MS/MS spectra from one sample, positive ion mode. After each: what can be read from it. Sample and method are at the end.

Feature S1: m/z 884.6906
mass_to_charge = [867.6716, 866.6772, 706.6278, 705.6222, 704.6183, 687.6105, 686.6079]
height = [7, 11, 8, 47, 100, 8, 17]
ion = ["", "C50H92NO10+", "", "", "C44H82NO5+", "", "C44H80NO4+"]
Interpretation: Tentatively the lipid HexCer 44:3;O5 (C50H93NO11, [M+H]+). tR 910 s.

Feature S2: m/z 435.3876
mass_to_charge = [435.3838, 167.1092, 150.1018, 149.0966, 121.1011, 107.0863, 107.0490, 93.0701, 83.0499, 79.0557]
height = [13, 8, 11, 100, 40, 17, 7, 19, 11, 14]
ion = ["C28H51O3+ precursor", "", "", "C10H13O+", "", "C8H11+", "C7H7O+", "C7H9+", "C5H7O+", "C6H7+"]
Interpretation: Ion C28H51O3+, likely [M+H]+ of C28H50O3; structure open. tR 911 s.

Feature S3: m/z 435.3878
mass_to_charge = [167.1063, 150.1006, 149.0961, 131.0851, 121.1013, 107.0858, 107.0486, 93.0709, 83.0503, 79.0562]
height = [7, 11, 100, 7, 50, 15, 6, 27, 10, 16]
ion = ["C10H15O2+", "", "C10H13O+", "C10H11+", "", "C8H11+", "C7H7O+", "C7H9+", "C5H7O+", ""]
Interpretation: Ion C28H51O3+, likely [M+H]+ of C28H50O3; structure open. tR 912 s.

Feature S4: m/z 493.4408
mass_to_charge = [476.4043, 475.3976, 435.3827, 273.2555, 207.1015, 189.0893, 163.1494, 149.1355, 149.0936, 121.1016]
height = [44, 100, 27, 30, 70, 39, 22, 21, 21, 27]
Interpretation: By mass alone: 163.1494 C12H19+. Formula: undetermined. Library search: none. tR 912 s.

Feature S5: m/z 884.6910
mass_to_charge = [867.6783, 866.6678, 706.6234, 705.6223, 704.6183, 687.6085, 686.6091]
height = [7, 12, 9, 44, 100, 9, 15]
ion = ["", "C50H92NO10+", "", "", "C44H82NO5+", "", "C44H80NO4+"]
Interpretation: Tentatively the lipid HexCer 44:3;O5 (C50H93NO11, [M+H]+). tR 912 s.

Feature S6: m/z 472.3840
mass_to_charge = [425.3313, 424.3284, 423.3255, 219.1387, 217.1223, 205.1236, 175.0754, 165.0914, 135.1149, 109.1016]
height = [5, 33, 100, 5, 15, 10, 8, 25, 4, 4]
ion = ["", "", "C29H43O2+", "C14H19O2+", "C14H17O2+", "C13H17O2+", "C11H11O2+", "C10H13O2+", "", "C8H13+"]
Interpretation: Tentatively COCc1c(O)c(C)c(C)c2c1CCC(C)(CCC=C(C)CCC=C(C)CCC=C(C)C)O2 or a related isomer (C30H46O3, [M+NH4]+). tR 914 s.
Chance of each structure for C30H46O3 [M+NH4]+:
- 0.15 COCc1c(O)c(C)c(C)c2c1CCC(C)(CCC=C(C)CCC=C(C)CCC=C(C)C)O2
- 0.85 none of these

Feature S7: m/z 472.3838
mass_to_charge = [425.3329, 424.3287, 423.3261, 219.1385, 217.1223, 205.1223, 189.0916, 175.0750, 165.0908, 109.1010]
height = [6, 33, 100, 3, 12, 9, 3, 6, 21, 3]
ion = ["", "", "C29H43O2+", "", "C14H17O2+", "C13H17O2+", "", "C11H11O2+", "C10H13O2+", ""]
Interpretation: Tentatively COCc1c(O)c(C)c(C)c2c1CCC(C)(CCC=C(C)CCC=C(C)CCC=C(C)C)O2 or a related isomer (C30H46O3, [M+NH4]+). tR 915 s.
Chance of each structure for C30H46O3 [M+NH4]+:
- 0.15 COCc1c(O)c(C)c(C)c2c1CCC(C)(CCC=C(C)CCC=C(C)CCC=C(C)C)O2
- 0.85 none of these

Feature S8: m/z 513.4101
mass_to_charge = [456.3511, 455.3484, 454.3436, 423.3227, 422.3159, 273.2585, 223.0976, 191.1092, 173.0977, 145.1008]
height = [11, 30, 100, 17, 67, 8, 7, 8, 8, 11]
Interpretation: Tentative composition C30H57O6+. This ion alone may not settle the call. Much of the strong signal is not assigned to this ion. tR 916 s.

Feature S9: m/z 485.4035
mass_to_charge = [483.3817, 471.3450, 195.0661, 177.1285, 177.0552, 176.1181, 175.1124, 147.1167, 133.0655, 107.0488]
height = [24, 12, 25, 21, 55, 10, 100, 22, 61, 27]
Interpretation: Candidate ion formulas, none certain: C32H53O3+, score 0.15. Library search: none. tR 917 s.

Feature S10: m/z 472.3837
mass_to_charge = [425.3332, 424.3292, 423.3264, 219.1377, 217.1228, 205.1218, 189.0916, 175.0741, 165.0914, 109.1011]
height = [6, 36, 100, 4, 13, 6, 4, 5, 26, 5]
ion = ["", "", "C29H43O2+", "", "C14H17O2+", "C13H17O2+", "", "C11H11O2+", "C10H13O2+", "C8H13+"]
Interpretation: Tentatively COCc1c(O)c(C)c(C)c2c1CCC(C)(CCC=C(C)CCC=C(C)CCC=C(C)C)O2 or a related isomer (C30H46O3, [M+NH4]+). tR 917 s.
Chance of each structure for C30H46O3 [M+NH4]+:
- 0.15 COCc1c(O)c(C)c(C)c2c1CCC(C)(CCC=C(C)CCC=C(C)CCC=C(C)C)O2
- 0.85 none of these

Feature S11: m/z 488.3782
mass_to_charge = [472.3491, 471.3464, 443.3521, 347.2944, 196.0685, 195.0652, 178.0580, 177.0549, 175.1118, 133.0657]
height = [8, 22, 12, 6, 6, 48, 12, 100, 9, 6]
ion = ["", "C30H47O4+", "C29H47O3+", "C23H39O2+", "", "C10H11O4+", "", "C10H9O3+", "C12H15O+", "C9H9O+"]
Interpretation: Ion C30H50NO4+, likely [M+NH4]+ of C30H46O4; structure open. tR 918 s.

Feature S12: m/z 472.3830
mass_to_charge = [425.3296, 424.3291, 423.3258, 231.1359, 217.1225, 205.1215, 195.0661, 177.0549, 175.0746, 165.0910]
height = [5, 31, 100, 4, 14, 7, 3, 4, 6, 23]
ion = ["", "", "C29H43O2+", "", "C14H17O2+", "C13H17O2+", "", "", "C11H11O2+", "C10H13O2+"]
Interpretation: Tentatively COCc1c(O)c(C)c(C)c2c1CCC(C)(CCC=C(C)CCC=C(C)CCC=C(C)C)O2 or a related isomer (C30H46O3, [M+NH4]+). tR 918 s.
Chance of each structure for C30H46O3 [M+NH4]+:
- 0.15 COCc1c(O)c(C)c(C)c2c1CCC(C)(CCC=C(C)CCC=C(C)CCC=C(C)C)O2
- 0.85 none of these

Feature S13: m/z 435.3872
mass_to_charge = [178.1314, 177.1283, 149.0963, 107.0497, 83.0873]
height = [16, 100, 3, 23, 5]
ion = ["", "C12H17O+", "", "C7H7O+", "C6H11+"]
Interpretation: Tentative composition C28H51O3+. This scan alone may not settle the call. tR 920 s.

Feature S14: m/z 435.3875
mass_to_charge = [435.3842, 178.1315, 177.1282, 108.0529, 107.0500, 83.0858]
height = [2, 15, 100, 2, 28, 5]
ion = ["C28H51O3+ precursor", "", "C12H17O+", "", "C7H7O+", "C6H11+"]
Interpretation: Tentative composition C28H51O3+. This scan alone may not settle the call. tR 921 s.

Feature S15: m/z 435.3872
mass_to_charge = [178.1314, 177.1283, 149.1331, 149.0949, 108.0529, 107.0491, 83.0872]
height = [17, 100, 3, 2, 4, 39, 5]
ion = ["", "C12H17O+", "", "", "", "C7H7O+", "C6H11+"]
Interpretation: Tentative composition C28H51O3+. This scan alone may not settle the call. tR 922 s.

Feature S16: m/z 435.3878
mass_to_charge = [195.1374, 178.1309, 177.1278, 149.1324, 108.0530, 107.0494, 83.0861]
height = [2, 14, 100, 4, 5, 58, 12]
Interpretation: By mass alone: 83.0861 C6H11+. Candidate ion formulas, none certain: C28H51O3+, score 0.13. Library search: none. tR 923 s.

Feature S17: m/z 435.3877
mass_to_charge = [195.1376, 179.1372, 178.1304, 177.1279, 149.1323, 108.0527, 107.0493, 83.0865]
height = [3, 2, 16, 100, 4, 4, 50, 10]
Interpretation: By mass alone: 83.0865 C6H11+. Candidate ion formulas, none certain: C28H51O3+, score 0.16. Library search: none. tR 923 s.

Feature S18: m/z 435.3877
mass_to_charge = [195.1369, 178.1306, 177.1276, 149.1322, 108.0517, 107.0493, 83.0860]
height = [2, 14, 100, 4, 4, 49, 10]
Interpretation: By mass alone: 83.0860 C6H11+. Candidate ion formulas, none certain: C28H51O3+, score 0.12. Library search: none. tR 925 s.

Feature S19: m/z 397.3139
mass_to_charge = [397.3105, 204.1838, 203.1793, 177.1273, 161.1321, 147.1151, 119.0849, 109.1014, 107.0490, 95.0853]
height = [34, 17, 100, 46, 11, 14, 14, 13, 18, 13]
ion = ["C27H41O2+ precursor", "", "C15H23+", "C12H17O+", "C12H17+", "", "C9H11+", "C8H13+", "C7H7O+", "C7H11+"]
Interpretation: Tentative composition C27H41O2+. This scan alone may not settle the call. tR 925 s.
Chance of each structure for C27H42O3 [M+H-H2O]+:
- 0.15 delta7-Dafachronic acid, CC(CCCC(C)C1CCC2C3=CCC4CC(=O)CCC4(C)C3CCC21C)C(=O)O
- 0.03 16-Dehydroepicalcitriol, C=C1C(=CC=C2CCCC3(C)C(C(C)CCCC(C)(C)O)=CCC23)CC(O)CC1O
- 0.82 none of these

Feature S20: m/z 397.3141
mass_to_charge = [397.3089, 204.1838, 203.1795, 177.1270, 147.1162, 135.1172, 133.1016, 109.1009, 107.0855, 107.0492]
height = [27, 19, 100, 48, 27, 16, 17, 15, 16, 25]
ion = ["C27H41O2+ precursor", "", "C15H23+", "C12H17O+", "", "C10H15+", "C10H13+", "C8H13+", "C8H11+", "C7H7O+"]
Interpretation: Tentative composition C27H41O2+. This scan alone may not settle the call. tR 926 s.
Chance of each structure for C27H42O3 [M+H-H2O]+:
- 0.15 delta7-Dafachronic acid, CC(CCCC(C)C1CCC2C3=CCC4CC(=O)CCC4(C)C3CCC21C)C(=O)O
- 0.03 16-Dehydroepicalcitriol, C=C1C(=CC=C2CCCC3(C)C(C(C)CCCC(C)(C)O)=CCC23)CC(O)CC1O
- 0.82 none of these

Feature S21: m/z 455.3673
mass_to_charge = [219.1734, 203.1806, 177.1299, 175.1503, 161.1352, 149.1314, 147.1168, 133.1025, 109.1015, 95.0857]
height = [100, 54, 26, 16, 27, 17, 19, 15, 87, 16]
ion = ["C15H23O+", "C15H23+", "", "", "", "", "", "C10H13+", "C8H13+", "C7H11+"]
Interpretation: Tentative composition C29H47N2O2+. tR 927 s.

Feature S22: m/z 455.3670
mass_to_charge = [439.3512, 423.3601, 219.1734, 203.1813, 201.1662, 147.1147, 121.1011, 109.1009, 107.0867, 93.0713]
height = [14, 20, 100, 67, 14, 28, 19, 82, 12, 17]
ion = ["", "", "C15H23O+", "C15H23+", "C15H21+", "", "", "C8H13+", "C8H11+", "C7H9+"]
Interpretation: Tentative composition C29H47N2O2+. This scan alone may not settle the call. tR 929 s.

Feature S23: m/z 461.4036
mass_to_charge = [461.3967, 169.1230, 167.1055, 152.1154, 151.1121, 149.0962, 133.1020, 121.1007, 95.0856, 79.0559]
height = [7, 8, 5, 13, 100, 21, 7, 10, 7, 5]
ion = ["C30H53O3+ precursor", "C10H17O2+", "C10H15O2+", "", "C10H15O+", "C10H13O+", "C10H13+", "", "C7H11+", "C6H7+"]
Interpretation: Tentative composition C30H53O3+. This scan alone may not settle the call. tR 929 s.

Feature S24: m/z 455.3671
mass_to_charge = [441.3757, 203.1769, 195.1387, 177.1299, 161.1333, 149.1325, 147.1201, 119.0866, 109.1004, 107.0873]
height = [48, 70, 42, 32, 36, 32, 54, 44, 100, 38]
ion = ["", "C10H23N2O2+", "C12H19O2+", "", "C12H17+", "", "", "C9H11+", "C8H13+", "C8H11+"]
Interpretation: Tentative composition C29H47N2O2+. This scan alone may not settle the call. tR 930 s.

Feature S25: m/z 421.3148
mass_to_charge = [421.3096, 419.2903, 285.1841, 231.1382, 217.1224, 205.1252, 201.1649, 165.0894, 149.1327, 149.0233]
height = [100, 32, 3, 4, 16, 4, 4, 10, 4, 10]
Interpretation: Tentative composition C29H41O2+. This ion alone may not settle the call. tR 931 s.

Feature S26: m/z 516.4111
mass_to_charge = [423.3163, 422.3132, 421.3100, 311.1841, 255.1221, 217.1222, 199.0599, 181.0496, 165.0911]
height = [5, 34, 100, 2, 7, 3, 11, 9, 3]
ion = ["", "", "C29H41O2+", "", "", "", "", "C9H9O4+", ""]
Interpretation: Tentative composition C32H54NO4+. This scan alone may not settle the call. tR 931 s.

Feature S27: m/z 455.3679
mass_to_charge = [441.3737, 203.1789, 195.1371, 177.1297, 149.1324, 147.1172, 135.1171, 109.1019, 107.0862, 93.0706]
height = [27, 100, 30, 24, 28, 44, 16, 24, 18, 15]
ion = ["", "C15H23+", "C12H19O2+", "", "", "", "C10H15+", "C8H13+", "C8H11+", "C7H9+"]
Interpretation: Tentative composition C29H47N2O2+. This scan alone may not settle the call. tR 932 s.

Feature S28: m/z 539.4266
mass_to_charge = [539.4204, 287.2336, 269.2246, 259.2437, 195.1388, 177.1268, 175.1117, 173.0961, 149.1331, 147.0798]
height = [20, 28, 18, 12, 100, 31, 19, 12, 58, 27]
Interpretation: Formula: undetermined. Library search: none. tR 934 s.

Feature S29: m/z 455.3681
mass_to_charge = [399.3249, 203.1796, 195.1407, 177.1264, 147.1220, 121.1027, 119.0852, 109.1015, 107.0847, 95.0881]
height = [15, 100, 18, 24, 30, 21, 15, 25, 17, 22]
ion = ["C27H43O2+", "C15H23+", "", "C12H17O+", "", "", "C9H11+", "C8H13+", "C8H11+", ""]
Interpretation: Tentative composition C29H47N2O2+. This scan alone may not settle the call. tR 935 s.

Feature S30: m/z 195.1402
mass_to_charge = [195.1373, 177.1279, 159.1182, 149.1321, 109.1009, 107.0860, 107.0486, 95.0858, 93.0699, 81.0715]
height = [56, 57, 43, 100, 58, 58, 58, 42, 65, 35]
ion = ["C12H19O2+ precursor", "C12H17O+", "C12H15+", "", "C8H13+", "C8H11+", "C7H7O+", "C7H11+", "C7H9+", "C6H9+"]
Interpretation: Ion C12H19O2+, likely [M+H]+ of C12H18O2; structure open. tR 936 s.

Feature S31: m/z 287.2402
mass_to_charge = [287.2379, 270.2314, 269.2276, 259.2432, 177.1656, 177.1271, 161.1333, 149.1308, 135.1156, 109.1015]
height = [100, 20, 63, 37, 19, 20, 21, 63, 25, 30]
ion = ["C20H31O+ precursor", "", "C20H29+", "C19H31+", "C13H21+", "C12H17O+", "C12H17+", "", "C10H15+", "C8H13+"]
Interpretation: The ion is C20H31O+. This scan alone may not settle the call. tR 937 s.

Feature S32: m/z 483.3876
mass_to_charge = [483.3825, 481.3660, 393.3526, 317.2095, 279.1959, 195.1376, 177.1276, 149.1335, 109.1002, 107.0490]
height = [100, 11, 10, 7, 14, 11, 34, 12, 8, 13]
ion = ["C32H51O3+ precursor", "", "C29H45+", "C20H29O3+", "C17H27O3+", "C12H19O2+", "C12H17O+", "", "C8H13+", "C7H7O+"]
Interpretation: Ion C32H51O3+, likely [M+H]+ of C32H50O3; structure open. tR 938 s.

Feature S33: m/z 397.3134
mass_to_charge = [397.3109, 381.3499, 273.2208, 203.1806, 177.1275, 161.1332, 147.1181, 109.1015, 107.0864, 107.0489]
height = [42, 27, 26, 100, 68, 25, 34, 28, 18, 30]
ion = ["C27H41O2+ precursor", "", "C19H29O+", "C15H23+", "C12H17O+", "C12H17+", "", "C8H13+", "C8H11+", "C7H7O+"]
Interpretation: Tentative composition C27H41O2+. This spectrum alone may not be enough to confirm it. tR 938 s.

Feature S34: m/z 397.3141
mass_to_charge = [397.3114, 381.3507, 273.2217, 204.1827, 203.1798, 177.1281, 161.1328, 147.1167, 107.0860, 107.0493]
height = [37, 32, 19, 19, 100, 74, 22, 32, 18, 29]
ion = ["C27H41O2+ precursor", "", "C19H29O+", "", "C15H23+", "C12H17O+", "C12H17+", "", "C8H11+", "C7H7O+"]
Interpretation: Tentative composition C27H41O2+. This scan alone may not settle the call. tR 939 s.

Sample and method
Sample origin: Euphorbia hyssopifolia
Instrument: Maxis II q-TOF
Preparation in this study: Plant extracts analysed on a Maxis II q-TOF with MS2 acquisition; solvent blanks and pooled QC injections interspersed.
Material: stem
Title: Various plant parts
